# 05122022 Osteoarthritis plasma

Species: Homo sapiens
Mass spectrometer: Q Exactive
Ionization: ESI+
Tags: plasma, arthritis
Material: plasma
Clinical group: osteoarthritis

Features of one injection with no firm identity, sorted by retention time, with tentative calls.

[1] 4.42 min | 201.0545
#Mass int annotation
115.0542 217 C9H7+ (C3H2O3 lost)
115.9792 48
131.9740 114
143.0493 234 C10H7O+ (C2H2O2 lost)
149.9858 37
153.9824 30
159.0437 45 C10H7O2+ (C2H2O lost)
159.9694 49
171.0436 128 C11H7O2+ (CH2O lost)
173.0592 34 C11H9O2+ (CO lost)
201.0546 1000 precursor
ID: [M+H-H2O]+ of C12H10O4, probably Piperic Acid, O=C(O)C=CC=Cc1ccc2c(c1)OCO2. Class: Benzodioxoles. Confidence 0.71.
Ranked candidates: Piperic Acid, O=C(O)C=CC=Cc1ccc2c(c1)OCO2 as [M+H-H2O]+, p=0.71; 4-(1,3-benzodioxol-5-ylmethylidene)cyclobut-2-en-1-one, O=C1C=CC1=Cc1ccc2c(c1)OCO2 as [M+H]+, p=0.04; none of these, p=0.25

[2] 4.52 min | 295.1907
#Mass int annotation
55.0184 41 C3H3O+
57.0340 44 C3H5O+
57.0705 367 C4H9+
69.0698 40
69.8889 37
73.0288 53 C3H5O2+
80.9477 40
81.0702 50 C6H9+
83.0492 46 C5H7O+
83.0857 74 C6H11+
85.0286 1000 C4H5O2+
95.0852 53 C7H11+
97.1016 49 C7H13+ (C10H14O4 lost)
99.0441 44 C5H7O2+ (C12H20O2 lost)
101.0235 317 C4H5O3+ (C13H22O lost)
109.1014 88 C8H13+ (C9H14O4 lost)
119.0861 52 C9H11+ (C8H16O4 lost)
121.1011 77 C9H13+ (C8H14O4 lost)
133.1013 79 C10H13+ (C7H14O4 lost)
135.1171 45 C10H15+ (C7H12O4 lost)
137.0583 56
137.0958 60 C9H13O+ (C8H14O3 lost)
139.1116 211 C9H15O+ (C8H12O3 lost)
161.0966 86 C11H13O+ (C6H14O3 lost)
165.0547 85 C9H9O3+ (C8H18O lost)
175.1121 231 C12H15O+ (C5H12O3 lost)
179.1060 75 C11H15O2+ (C6H12O2 lost)
193.1234 196 C12H17O2+ (C5H10O2 lost)
195.0984 55
203.1061 118
207.1022 44 C12H15O3+ (C5H12O lost)
221.1173 807 C13H17O3+ (C4H10O lost)
237.1100 80
239.1280 245 C13H19O4+ (C4H8 lost)
295.1873 237 precursor
ID: Likely formula C17H26O4 ([M+H]+, ion C17H27O4+). Confidence 0.87.

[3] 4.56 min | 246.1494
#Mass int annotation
83.9747 64
94.0654 405 C6H8N+ (C9H12O2 lost)
111.0442 1000 C6H7O2+ (C9H13N lost)
146.0601 267 C9H8NO+ (C6H12O lost)
186.0915 142 C12H12NO+ (C3H8O lost)
204.1027 182 C12H14NO2+ (C3H6 lost)
208.8832 229
226.8940 118
246.1491 292 precursor
ID: Likely formula C15H19NO2 ([M+H]+, ion C15H20NO2+). Confidence 0.80.

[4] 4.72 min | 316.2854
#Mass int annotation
56.0382 12
57.0704 17
70.0655 158 C4H8N+
81.0703 17
88.0759 1000 C4H10NO+
106.0865 234 C4H12NO2+
255.2322 412 C16H31O2+ (C2H7NO lost)
316.2855 246 precursor
ID: Likely N,N-bis(2-hydroxyethyl)tetradecanamide, CCCCCCCCCCCCCC(=O)N(CCO)CCO or a close isomer (C18H37NO3, [M+H]+). Class: Fatty Acyls. Confidence 0.72.
Ranked candidates for C18H37NO3 [M+H]+: N,N-bis(2-hydroxyethyl)tetradecanamide, CCCCCCCCCCCCCC(=O)N(CCO)CCO, p=0.72; none of these, p=0.28

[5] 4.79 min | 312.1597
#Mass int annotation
69.0703 134 C5H9+
84.0810 62 C5H10N+ tetrahydropyridinium (piperidine type)
86.0966 87 C5H12N+
103.0542 13
112.0758 487 C6H10NO+
131.0494 78 C9H7O+ (C10H15NO2 lost)
138.0911 12
141.0700 207 C11H9+ (C8H13NO3 lost)
159.0444 11
161.0600 52 C10H9O2+ (C9H13NO lost)
164.1072 47 C10H14NO+ (C9H8O2 lost)
169.0650 489 C12H9O+ (C7H13NO2 lost)
187.0758 29
197.0599 181 C13H9O2+ (C6H13NO lost)
199.0756 188 C13H11O2+ (C6H11NO lost)
227.0706 1000 C14H11O3+ (C5H11N lost)
312.1599 194 precursor
ID: [M+H]+ of C19H21NO3, probably Piperettine, O=C(C=CC=CC=Cc1ccc2c(c1)OCO2)N1CCCCC1. Class: Benzodioxoles. Confidence 0.72.
Ranked candidates for C19H21NO3 [M+H]+: Piperettine, O=C(C=CC=CC=Cc1ccc2c(c1)OCO2)N1CCCCC1, p=0.72; none of these, p=0.28

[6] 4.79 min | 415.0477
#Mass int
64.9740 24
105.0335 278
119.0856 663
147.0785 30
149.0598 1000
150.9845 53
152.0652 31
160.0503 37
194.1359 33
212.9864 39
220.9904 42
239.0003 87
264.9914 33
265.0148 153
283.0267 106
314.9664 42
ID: Fragments with one fitting formula: 119.0856 C9H11+. Formula candidates: C15H16ClN4O6S+, score 0.25. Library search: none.

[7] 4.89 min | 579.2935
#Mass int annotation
55.0548 46 C4H7+
57.0340 49 C3H5O+
57.0703 67 C4H9+
67.0546 185 C5H7+
69.0702 76 C5H9+
79.0544 81 C6H7+
81.0337 45 C5H5O+
81.0701 361 C6H9+
83.0857 51 C6H11+
91.0543 43 C7H7+
93.0701 100 C7H9+
95.0856 306 C7H11+
97.1013 63 C7H13+
98.9844 405 H4O4P+
105.0701 29
107.0856 80 C8H11+
109.0285 48 C6H5O2+
109.1014 197 C8H13+
111.0807 30
119.0853 52 C9H11+
121.1015 97 C9H13+
123.1169 83 C9H15+
133.1015 43 C10H13+
135.1172 63 C10H15+
147.1168 62 C11H15+
149.1328 65 C11H17+
151.1473 45 C11H19+
155.0106 1000 C3H8O5P+
161.1326 51 C12H17+
163.1485 69 C12H19+
245.2267 118 C18H29+
263.2372 238 C18H31O+
310.7722 31
317.0630 71 C9H18O10P+
337.2741 503 C21H37O3+
338.2775 40
ID: Best ion formula, uncertain: C27H48O11P+. Confidence 0.81.

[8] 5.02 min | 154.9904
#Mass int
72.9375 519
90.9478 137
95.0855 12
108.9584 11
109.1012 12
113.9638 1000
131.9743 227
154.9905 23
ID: Reads as inorganic or metal-containing ion. Confidence 0.80.

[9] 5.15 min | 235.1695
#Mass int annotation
57.0704 201 C4H9+ (C11H14O2 lost)
123.0443 15 C7H7O2+ (C8H16 lost)
179.1069 268 C11H15O2+ (C4H8 lost)
219.1390 6
235.1696 1000 precursor
ID: [M+H]+ of C15H22O2, probably 3,5-Ditert-butyl-4-hydroxybenzaldehyde, CC(C)(C)c1cc(C=O)cc(C(C)(C)C)c1O. Confidence 0.88.
Ranked candidates for C15H22O2 [M+H]+: 3,5-Ditert-butyl-4-hydroxybenzaldehyde, CC(C)(C)c1cc(C=O)cc(C(C)(C)C)c1O, p=0.88; 3,5-Di-tert-butylsalicylaldehyde, CC(C)(C)c1cc(C=O)c(O)c(C(C)(C)C)c1, p=0.06; none of these, p=0.06

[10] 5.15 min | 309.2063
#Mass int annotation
55.0186 54 C3H3O+
57.0340 28
57.0703 147 C4H9+
69.9007 32
81.0700 35
83.0857 72 C6H11+
85.0286 925 C4H5O2+
87.0441 163 C4H7O2+
115.0391 996 C5H7O3+ (C13H22O lost)
118.9007 38
121.1015 54 C9H13+ (C9H16O4 lost)
123.0423 53
123.1166 42 C9H15+ (C9H14O4 lost)
133.1012 115 C10H13+ (C8H16O4 lost)
137.0588 49
137.0965 51 C9H13O+ (C9H16O3 lost)
161.0957 79 C11H13O+ (C7H16O3 lost)
165.0544 106 C9H9O3+ (C9H20O lost)
175.1122 302 C12H15O+ (C6H14O3 lost)
179.1069 53 C11H15O2+ (C7H14O2 lost)
193.1225 139 C12H17O2+ (C6H12O2 lost)
197.0803 36
203.1067 69
221.1175 1000 C13H17O3+ (C5H12O lost)
249.1851 45 C16H25O2+ (C2H4O2 lost)
253.1436 145 C14H21O4+ (C4H8 lost)
304.3416 30
305.7503 38
309.2068 85 precursor
ID: Likely formula C18H28O4 ([M+H]+, ion C18H29O4+). Confidence 0.83.

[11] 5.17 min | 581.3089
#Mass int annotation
55.0547 55 C4H7+
57.0339 34
57.0705 45 C4H9+
67.0547 107 C5H7+
69.0703 162 C5H9+
71.0857 22
71.9857 16
79.0544 47 C6H7+
81.0337 56 C5H5O+
81.0702 158 C6H9+
83.0858 123 C6H11+
93.0700 60 C7H9+
95.0855 180 C7H11+
97.0648 18
97.1012 99 C7H13+
98.9843 392 H4O4P+
107.0856 45 C8H11+
109.0287 43 C6H5O2+
109.1013 64 C8H13+
111.0804 24
111.1168 47 C8H15+
121.1012 99 C9H13+
123.1165 25
135.1171 104 C10H15+
137.1324 19
149.1329 37
151.1486 18
155.0106 1000 C3H8O5P+
247.2421 81 C18H31+
265.2533 100 C18H33O+
314.9392 29
314.9717 35
317.0643 48 C9H18O10P+
339.2897 538 C21H39O3+
340.2942 22
ID: Tentatively the lipid LPI 18:1 (C27H51O12P, [M+H-H2O]+). Confidence 0.54.

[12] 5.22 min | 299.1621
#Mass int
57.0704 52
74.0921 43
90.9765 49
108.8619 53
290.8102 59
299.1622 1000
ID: Ion formula C17H24NaO3+; adduct and structure open. This ion alone may not settle the call.

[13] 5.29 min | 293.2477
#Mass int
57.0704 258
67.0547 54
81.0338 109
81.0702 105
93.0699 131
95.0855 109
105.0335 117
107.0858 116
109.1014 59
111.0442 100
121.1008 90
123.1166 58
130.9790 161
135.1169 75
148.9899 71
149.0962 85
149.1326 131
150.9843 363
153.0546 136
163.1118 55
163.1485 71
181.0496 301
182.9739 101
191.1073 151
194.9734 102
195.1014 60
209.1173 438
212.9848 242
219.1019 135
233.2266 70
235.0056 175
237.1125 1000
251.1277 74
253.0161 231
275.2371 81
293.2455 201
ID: Best ion formula, uncertain: C19H33O2+. The call may need more than this one scan. Some main peaks are unassigned, so the spectrum may be mixed.

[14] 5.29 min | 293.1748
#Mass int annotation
57.0704 113 C4H9+
67.0546 25 C5H7+
81.0338 43 C5H5O+
81.0702 41 C6H9+
93.0699 38 C7H9+
95.0855 31 C7H11+ (C10H14O4 lost)
105.0337 59 C7H5O+ (C10H20O3 lost)
107.0854 37 C8H11+ (C9H14O4 lost)
109.1012 26 C8H13+ (C9H12O4 lost)
111.0441 50 C6H7O2+ (C11H18O2 lost)
121.1010 28 C9H13+ (C8H12O4 lost)
130.9791 57
135.1170 24 C10H15+ (C7H10O4 lost)
149.0964 26 C10H13O+ (C7H12O3 lost)
149.1325 37 C11H17+ (C6H8O4 lost)
150.9842 146
153.0549 56 C8H9O3+ (C9H16O lost)
163.1121 20 C11H15O+ (C6H10O3 lost)
163.1485 23 C12H19+ (C5H6O4 lost)
181.0499 147 C9H9O4+ (C8H16 lost)
182.9743 36
191.1070 74 C12H15O2+ (C5H10O2 lost)
194.9734 33
195.1024 28 C11H15O3+ (C6H10O lost)
209.1174 204 C12H17O3+ (C5H8O lost)
209.1536 22 C13H21O2+ (C4H4O2 lost)
212.9850 68
219.1016 43 C13H15O3+ (C4H10O lost)
233.2260 27
235.0052 83
237.1124 430 C13H17O4+ (C4H8 lost)
251.1283 31 C14H19O4+ (C3H6 lost)
253.0162 99
265.1799 20 C16H25O3+ (CO lost)
275.2375 24
293.1750 1000 precursor
ID: Likely formula C17H24O4 ([M+H]+, ion C17H25O4+). A better scan would help confirm this. Confidence 0.78.

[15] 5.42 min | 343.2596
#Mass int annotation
67.8820 57
79.9642 55
86.0968 115 C5H12N+
95.0854 73 C7H11+
112.0762 85 C6H10NO+
122.0962 294 C8H12N+
123.0808 83 C8H11O+
135.0437 142 C8H7O2+
136.0756 183 C8H10NO+
141.0914 83 C8H13O2+
150.0918 127 C9H12NO+ (C9H23NO3 lost)
163.0750 123 C10H11O2+ (C8H24N2O2 lost)
168.1019 351 C9H14NO2+ (C9H21NO2 lost)
178.0868 78 C10H12NO2+ (C8H23NO2 lost)
196.0969 1000
214.1075 597 C10H16NO4+ (C8H19N lost)
252.1599 132
ID: Likely formula C18H31NO4 ([M+NH4]+, ion C18H35N2O4+). Confidence 0.96.
